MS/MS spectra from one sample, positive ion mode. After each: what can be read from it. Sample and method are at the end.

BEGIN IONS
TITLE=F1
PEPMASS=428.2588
97.079 22
98.086 85
100.077 23 C5H10NO+
113.109 61 C6H13N2+
115.120 20
119.052 19
134.097 27 C9H12N+
137.113 37
155.117 48 C8H15N2O+
156.123 19
192.928 19
202.103 17
245.148 27 C11H21N2O4+
248.153 23
279.169 100 C15H23N2O3+
280.169 29 C19H22NO+
305.216 18
428.257 41 C24H34N3O4+ (precursor)
END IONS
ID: Likely Ranolazine, COc1ccccc1OCC(O)CN1CCN(CC(=O)Nc2c(C)cccc2C)CC1 or a close isomer (C24H33N3O4, [M+H]+). This scan alone may not settle the call. Observed at 3.3 min.
Chance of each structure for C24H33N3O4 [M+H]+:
Ranolazine, COc1ccccc1OCC(O)CN1CCN(CC(=O)Nc2c(C)cccc2C)CC1 44%
COc1ccccc1OCC(O)CN1CCN(CC(=O)Nc2ccc(C)cc2C)CC1 8%
COc1ccccc1OCC(O)CN1CCN(CC(=O)Nc2cc(C)ccc2C)CC1 4%
other 44%

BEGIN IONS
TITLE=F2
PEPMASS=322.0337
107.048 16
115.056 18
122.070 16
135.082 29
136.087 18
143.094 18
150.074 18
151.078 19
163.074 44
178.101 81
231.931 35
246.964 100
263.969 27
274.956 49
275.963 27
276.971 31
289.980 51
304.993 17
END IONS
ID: Tentative composition C12H13BrN5O+. This scan alone may not settle the call. Some main peaks are unassigned, so the spectrum may be mixed. Observed at 3.7 min.

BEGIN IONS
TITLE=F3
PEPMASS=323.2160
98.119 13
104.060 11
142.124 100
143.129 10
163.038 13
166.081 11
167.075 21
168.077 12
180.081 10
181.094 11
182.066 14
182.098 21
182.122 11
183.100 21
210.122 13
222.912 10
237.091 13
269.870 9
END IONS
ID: Tentative composition C21H27N2O+. This scan alone may not settle the call. Some main peaks are unassigned, so the spectrum may be mixed. Observed at 3.9 min.

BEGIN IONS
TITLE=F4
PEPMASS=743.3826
102.969 8
111.868 11
193.107 9 C8H17O5+
207.164 10
212.062 8
331.209 11
334.717 14
343.152 10
356.035 8
383.185 100
384.188 9
384.223 10
385.194 10
397.430 9
401.196 11
434.166 10
534.165 8
705.061 8
END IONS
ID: Tentative composition C42H56NaO10+. This scan alone may not settle the call. Observed at 4.0 min.

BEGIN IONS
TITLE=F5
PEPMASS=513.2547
117.911 13
133.980 12
135.080 71 C9H11O+
143.015 14
143.071 100 C7H11O3+
144.073 32
147.086 13
160.093 12
162.096 12
172.798 15
173.097 61 C12H13O+
174.102 13
217.097 13
234.100 12
277.137 12
287.831 12
313.290 13
358.996 14
END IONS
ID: Tentative composition C29H37O8+. Another ion of the same compound would help confirm this. Observed at 5.7 min.

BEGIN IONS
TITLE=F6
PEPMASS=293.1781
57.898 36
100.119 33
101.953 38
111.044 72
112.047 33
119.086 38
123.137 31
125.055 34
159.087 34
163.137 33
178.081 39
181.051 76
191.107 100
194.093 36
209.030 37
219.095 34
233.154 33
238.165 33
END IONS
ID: Tentative composition C17H25O4+. This scan alone may not settle the call. Some main peaks are unassigned, so the spectrum may be mixed. Observed at 6.0 min.

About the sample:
MS platform: maXis
Run type: standard
Extract: methanol
Dose: 10 µM
Dataset: NIH Pharmacologically Active Library
